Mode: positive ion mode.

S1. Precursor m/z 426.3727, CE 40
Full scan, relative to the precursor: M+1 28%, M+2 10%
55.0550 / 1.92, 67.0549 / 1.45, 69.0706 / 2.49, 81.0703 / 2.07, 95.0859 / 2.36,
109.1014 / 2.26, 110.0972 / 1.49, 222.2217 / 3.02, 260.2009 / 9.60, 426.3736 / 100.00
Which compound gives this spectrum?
Ion formula probably C29H48NO+. Confidence 0.63. Retention time: 6.7 min.
Peak formulas, by exact mass: 426.3736 C29H48NO+ precursor | 260.2009 C17H26NO+ | 222.2217 C15H28N+ | 110.0972 C7H12N+ | 109.1014 C8H13+ | 95.0859 C7H11+ | 81.0703 C6H9+ | 69.0706 C5H9+ | 67.0549 C5H7+ | 55.0550 C4H7+

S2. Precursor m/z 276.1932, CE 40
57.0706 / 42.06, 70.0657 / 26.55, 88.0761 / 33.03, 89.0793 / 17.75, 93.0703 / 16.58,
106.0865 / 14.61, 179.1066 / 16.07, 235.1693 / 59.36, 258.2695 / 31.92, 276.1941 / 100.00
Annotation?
Low-mass fragments fit 106.0865 C4H12NO2+, 93.0703 C7H9+, 88.0761 C4H10NO+, 70.0657 C4H8N+, 57.0706 C4H9+. No formula scored well. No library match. The spectrum may be mixed. Retention time: 6.7 min.

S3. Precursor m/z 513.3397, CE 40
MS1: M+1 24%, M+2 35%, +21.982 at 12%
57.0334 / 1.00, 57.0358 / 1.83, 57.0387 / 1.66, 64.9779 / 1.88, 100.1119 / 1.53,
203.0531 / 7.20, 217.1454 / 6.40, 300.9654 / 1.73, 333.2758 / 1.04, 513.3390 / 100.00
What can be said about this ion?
The ion is C26H50NaO8+. A better scan would help confirm this. Retention time: 6.7 min.

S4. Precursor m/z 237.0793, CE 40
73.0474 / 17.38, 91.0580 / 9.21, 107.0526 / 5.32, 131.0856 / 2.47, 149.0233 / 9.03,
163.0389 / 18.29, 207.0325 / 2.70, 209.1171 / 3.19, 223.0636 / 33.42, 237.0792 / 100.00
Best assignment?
Likely siloxane background ion. A better scan would help confirm this. Confidence 0.93. The spectrum may be mixed. Retention time: 6.7 min.

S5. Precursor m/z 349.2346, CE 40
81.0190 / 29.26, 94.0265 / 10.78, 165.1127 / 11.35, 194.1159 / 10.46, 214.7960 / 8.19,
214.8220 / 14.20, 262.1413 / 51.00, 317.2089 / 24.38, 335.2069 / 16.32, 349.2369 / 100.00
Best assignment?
Mass differences fit CH4O to 317.2089. No formula scored well. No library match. The spectrum may be mixed. Retention time: 6.7 min.

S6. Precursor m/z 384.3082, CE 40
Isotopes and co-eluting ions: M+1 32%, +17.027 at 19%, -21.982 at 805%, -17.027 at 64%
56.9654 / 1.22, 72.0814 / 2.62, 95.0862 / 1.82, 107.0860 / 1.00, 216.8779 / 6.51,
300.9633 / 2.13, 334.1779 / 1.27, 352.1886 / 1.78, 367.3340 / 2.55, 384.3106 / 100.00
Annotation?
The ion is C20H43NNaO4+. Another ion of the same compound would help confirm this. Retention time: 6.7 min.

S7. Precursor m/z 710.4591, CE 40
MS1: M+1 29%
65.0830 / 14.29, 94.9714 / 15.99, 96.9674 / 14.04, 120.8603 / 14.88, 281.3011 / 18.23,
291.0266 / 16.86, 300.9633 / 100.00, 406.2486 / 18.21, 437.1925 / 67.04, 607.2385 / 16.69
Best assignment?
Formula candidates: C35H69NO11P+, score 0.44. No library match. Retention time: 6.7 min.

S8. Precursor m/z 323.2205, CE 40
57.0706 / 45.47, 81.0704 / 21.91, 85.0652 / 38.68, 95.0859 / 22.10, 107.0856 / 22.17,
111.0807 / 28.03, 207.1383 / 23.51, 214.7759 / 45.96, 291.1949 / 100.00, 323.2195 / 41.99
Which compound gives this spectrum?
A weak lead: FA 18:4;O2 methyl ester, C19H30O4, [M+H]+. Confidence 0.57. The spectrum may be mixed. Retention time: 6.7 min.
Peak formulas, by exact mass: 323.2195 C19H31O4+ precursor | 291.1949 C18H27O3+ | 207.1383 C13H19O2+ | 111.0807 C7H11O+ | 107.0856 C8H11+ | 95.0859 C7H11+ | 85.0652 C5H9O+ | 81.0704 C6H9+ | 57.0706 C4H9+

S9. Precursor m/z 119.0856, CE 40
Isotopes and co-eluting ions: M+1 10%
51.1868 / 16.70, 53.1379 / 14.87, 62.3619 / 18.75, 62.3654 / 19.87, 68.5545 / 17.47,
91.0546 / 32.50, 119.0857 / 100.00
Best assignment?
The ion is C9H11+. A better scan would help confirm this. Retention time: 6.7 min.

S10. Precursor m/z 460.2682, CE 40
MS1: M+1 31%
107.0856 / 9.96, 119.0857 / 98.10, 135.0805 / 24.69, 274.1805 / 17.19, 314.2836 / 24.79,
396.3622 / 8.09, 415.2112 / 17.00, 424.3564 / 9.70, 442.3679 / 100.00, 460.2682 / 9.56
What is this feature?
Mass differences fit C2H7N to 415.2112. Low-mass fragments fit 119.0857 C9H11+, 107.0856 C8H11+. No formula scored well. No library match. Retention time: 6.7 min.

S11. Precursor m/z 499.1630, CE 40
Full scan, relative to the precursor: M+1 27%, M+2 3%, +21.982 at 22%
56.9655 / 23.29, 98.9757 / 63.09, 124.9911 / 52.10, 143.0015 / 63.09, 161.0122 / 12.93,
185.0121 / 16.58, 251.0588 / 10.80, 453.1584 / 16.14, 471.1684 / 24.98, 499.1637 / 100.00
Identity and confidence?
Mass differences fit CO to 471.1684, CH2O2 to 453.1584. No formula scored well. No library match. Retention time: 6.7 min.

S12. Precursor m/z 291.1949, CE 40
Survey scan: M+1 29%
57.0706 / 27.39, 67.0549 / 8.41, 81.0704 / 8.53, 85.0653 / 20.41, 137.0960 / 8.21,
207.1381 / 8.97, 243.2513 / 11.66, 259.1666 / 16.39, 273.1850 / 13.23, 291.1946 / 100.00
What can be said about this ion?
The ion is C18H27O3+. A better scan would help confirm this. Confidence 0.97. Retention time: 6.7 min.
Peak formulas, by exact mass: 291.1946 C18H27O3+ precursor | 273.1850 C18H25O2+ | 207.1381 C13H19O2+ | 137.0960 C9H13O+ | 85.0653 C5H9O+ | 81.0704 C6H9+ | 67.0549 C5H7+ | 57.0706 C4H9+

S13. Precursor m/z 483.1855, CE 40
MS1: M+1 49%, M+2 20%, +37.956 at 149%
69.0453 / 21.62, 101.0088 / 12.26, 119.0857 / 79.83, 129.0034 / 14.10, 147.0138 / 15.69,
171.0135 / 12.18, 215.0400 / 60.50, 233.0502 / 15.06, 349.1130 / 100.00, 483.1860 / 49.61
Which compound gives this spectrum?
Low-mass fragments fit 119.0857 C9H11+, 69.0453 C3H5N2+. No formula scored well. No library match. Retention time: 6.7 min.

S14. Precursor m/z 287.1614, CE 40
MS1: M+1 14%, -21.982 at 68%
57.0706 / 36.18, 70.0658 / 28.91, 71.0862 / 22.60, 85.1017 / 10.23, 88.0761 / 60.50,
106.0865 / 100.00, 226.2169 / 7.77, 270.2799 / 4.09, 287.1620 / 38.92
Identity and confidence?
Low-mass fragments fit 106.0865 C4H12NO2+, 88.0761 C4H10NO+, 85.1017 C6H13+, 71.0862 C5H11+, 70.0658 C4H8N+, 57.0706 C4H9+. No formula scored well. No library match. Retention time: 6.7 min.

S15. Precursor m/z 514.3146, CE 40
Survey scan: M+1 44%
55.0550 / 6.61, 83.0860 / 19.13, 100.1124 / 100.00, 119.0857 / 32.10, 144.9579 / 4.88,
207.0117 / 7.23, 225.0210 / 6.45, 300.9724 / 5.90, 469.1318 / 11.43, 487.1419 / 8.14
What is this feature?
Ion formula probably C30H44NO6+. Confidence 0.81. Retention time: 6.7 min.
Peak formulas, by exact mass: 119.0857 C9H11+ | 100.1124 C6H14N+ | 83.0860 C6H11+ | 55.0550 C4H7+

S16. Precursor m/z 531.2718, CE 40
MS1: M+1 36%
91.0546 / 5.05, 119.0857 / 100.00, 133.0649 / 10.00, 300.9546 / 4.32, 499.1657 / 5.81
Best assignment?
Low-mass fragments fit 119.0857 C9H11+, 91.0546 C7H7+. No formula scored well. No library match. Retention time: 6.7 min.

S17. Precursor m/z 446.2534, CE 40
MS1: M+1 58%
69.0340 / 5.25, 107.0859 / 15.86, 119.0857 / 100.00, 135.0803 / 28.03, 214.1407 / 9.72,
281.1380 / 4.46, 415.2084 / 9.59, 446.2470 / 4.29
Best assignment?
Ion C25H36NO6+, likely [M+NH4]+ of C25H32O6; structure open. Confidence 0.88. Retention time: 6.7 min.
Chance of each structure for C25H32O6 [M+NH4]+: Cc1ccc(C2OC(C(O)CO)C3OC(c4ccc(C)c(C)c4)OC(C)C3O2)cc1C, p=13% | Cc1ccc(C2OC3COC(c4ccc(C(C)C)cc4)OC3C(C(O)CO)O2)cc1C, p=9% | Cc1ccc(C2OCC3OC(c4ccc(C(C)C)cc4)OC(C(O)CO)C3O2)cc1C, p=5% | other, p=73%
Peak formulas, by exact mass: 281.1380 C15H21O5+ | 135.0803 C9H11O+ | 119.0857 C9H11+ | 107.0859 C8H11+ | 69.0340 C4H5O+

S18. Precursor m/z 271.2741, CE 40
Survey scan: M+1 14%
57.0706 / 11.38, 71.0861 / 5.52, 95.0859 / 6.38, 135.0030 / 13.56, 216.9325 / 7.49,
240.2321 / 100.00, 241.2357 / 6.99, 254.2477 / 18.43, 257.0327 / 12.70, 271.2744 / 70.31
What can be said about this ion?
Tentatively N-[3-(methylamino)propyl]dodecanamide, CCCCCCCCCCCC(=O)NCCCNC or a related isomer (C16H34N2O, [M+H]+). Confidence 0.59. Retention time: 6.8 min.
Chance of each structure for C16H34N2O [M+H]+: N-[3-(methylamino)propyl]dodecanamide, CCCCCCCCCCCC(=O)NCCCNC, p=59% | other, p=41%
Peak formulas, by exact mass: 271.2744 C16H35N2O+ precursor | 254.2477 C16H32NO+ | 240.2321 C15H30NO+ | 95.0859 C7H11+ | 71.0861 C5H11+ | 57.0706 C4H9+

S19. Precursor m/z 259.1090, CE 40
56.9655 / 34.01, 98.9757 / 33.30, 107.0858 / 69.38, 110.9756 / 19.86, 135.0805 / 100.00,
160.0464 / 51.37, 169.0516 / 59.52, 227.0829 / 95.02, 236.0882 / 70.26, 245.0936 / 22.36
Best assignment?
Mass differences fit CH4O to 227.0829. Low-mass fragments fit 107.0858 C8H11+. No formula scored well. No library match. The spectrum may be mixed. Retention time: 6.8 min.

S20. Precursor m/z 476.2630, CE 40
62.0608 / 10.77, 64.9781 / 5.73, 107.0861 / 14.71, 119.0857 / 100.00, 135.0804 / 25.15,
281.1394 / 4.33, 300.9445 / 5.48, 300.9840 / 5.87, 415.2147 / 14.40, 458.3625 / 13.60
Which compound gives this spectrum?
Low-mass fragments fit 119.0857 C9H11+, 107.0861 C8H11+, 62.0608 C2H8NO+. Formula candidates: C26H38NO7+, score 0.23. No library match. Retention time: 6.8 min.

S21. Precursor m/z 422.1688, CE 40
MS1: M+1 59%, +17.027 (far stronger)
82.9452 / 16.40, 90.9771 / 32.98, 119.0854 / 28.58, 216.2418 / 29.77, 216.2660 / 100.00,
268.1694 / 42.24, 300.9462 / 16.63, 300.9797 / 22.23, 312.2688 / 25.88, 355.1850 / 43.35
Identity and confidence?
Low-mass fragments fit 119.0854 C9H11+. No formula scored well. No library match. Retention time: 6.8 min.

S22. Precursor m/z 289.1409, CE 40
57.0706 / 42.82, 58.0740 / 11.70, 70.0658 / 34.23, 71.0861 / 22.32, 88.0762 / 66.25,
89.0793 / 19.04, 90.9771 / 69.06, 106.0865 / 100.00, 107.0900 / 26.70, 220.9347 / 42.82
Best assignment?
Low-mass fragments fit 106.0865 C4H12NO2+, 88.0762 C4H10NO+, 71.0861 C5H11+, 70.0658 C4H8N+, 57.0706 C4H9+. No formula scored well. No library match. The spectrum may be mixed. Retention time: 6.8 min.

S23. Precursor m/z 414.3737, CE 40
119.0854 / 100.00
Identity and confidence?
Ion formula probably C28H48NO+. Confidence 0.78. The spectrum may be mixed. Retention time: 6.8 min.
Peak formulas, by exact mass: 119.0854 C9H11+

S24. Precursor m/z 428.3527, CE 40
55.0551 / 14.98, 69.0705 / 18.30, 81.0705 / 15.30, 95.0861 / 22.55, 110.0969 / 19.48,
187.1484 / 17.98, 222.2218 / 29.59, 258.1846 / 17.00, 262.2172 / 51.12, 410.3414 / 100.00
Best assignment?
Ion formula probably C28H46NO2+. A better scan would help confirm this. Confidence 0.79. The spectrum may be mixed. Retention time: 6.8 min.
Peak formulas, by exact mass: 410.3414 C28H44NO+ | 262.2172 C17H28NO+ | 258.1846 C17H24NO+ | 222.2218 C15H28N+ | 187.1484 C14H19+ | 110.0969 C7H12N+ | 95.0861 C7H11+ | 81.0705 C6H9+ | 69.0705 C5H9+ | 55.0551 C4H7+

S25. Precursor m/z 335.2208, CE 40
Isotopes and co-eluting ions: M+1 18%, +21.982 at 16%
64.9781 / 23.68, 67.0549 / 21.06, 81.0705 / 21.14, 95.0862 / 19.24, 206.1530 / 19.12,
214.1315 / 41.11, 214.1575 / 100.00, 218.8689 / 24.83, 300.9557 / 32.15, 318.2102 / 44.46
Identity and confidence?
Ion formula probably C20H31O4+. Retention time: 6.8 min.

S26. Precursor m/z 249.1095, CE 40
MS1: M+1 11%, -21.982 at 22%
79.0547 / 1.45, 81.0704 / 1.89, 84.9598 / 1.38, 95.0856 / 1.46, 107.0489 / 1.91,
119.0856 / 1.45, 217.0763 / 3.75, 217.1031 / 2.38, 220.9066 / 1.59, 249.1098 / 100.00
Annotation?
Low-mass fragments fit 119.0856 C9H11+, 95.0856 C7H11+, 81.0704 C6H9+, 79.0547 C6H7+. No formula scored well. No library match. Retention time: 6.8 min.

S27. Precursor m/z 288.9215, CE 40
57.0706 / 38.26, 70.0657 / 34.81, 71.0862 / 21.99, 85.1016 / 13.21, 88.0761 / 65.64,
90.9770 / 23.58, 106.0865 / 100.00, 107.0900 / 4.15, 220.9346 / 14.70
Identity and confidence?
Likely inorganic or metal-containing ion. A better scan would help confirm this. Confidence 0.78. The spectrum may be mixed. Retention time: 6.8 min.

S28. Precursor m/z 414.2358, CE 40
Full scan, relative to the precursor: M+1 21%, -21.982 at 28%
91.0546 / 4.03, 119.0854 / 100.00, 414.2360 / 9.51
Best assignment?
Ion C21H33N3NaO4+, likely [M+Na]+ of C21H33N3O4; structure open. Another ion of the same compound would help confirm this. Confidence 0.70. Retention time: 6.8 min.
Peak formulas, by exact mass: 414.2360 C21H33N3NaO4+ precursor | 119.0854 C9H11+ | 91.0546 C7H7+

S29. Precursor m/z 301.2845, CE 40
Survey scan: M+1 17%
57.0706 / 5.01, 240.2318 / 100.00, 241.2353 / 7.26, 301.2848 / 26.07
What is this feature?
[M+H]+ of C17H36N2O2; probably lauramidopropyl dimethylamine oxide, CCCCCCCCCCCC(=O)NCCC[N+](C)(C)[O-] or a near isomer. Confidence 0.75. Retention time: 6.8 min.
Chance of each structure for C17H36N2O2 [M+H]+: lauramidopropyl dimethylamine oxide, CCCCCCCCCCCC(=O)NCCC[N+](C)(C)[O-], p=75% | other, p=25%
Peak formulas, by exact mass: 301.2848 C17H37N2O2+ precursor | 240.2318 C15H30NO+ | 57.0706 C4H9+

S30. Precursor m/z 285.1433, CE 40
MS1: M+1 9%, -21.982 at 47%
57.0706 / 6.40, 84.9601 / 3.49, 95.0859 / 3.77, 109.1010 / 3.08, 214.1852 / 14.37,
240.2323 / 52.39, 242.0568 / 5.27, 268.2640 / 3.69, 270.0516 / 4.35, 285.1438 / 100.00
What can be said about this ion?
Low-mass fragments fit 109.1010 C8H13+, 95.0859 C7H11+, 57.0706 C4H9+. No formula scored well. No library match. Retention time: 6.8 min.

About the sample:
Source: Triticum aestivum
MS platform: Thermo Q Exactive HF-X Orbitrap
Sample metadata: extract: 80% methanol; strain: Zhengmai 7698; material: grain; method: positive polarity, C18; cultivar: ZM7698; chromatography: Reversed phase; Thermo Hypersil GOLD C18 (100 x 2.1mm, 1.9um)
Project: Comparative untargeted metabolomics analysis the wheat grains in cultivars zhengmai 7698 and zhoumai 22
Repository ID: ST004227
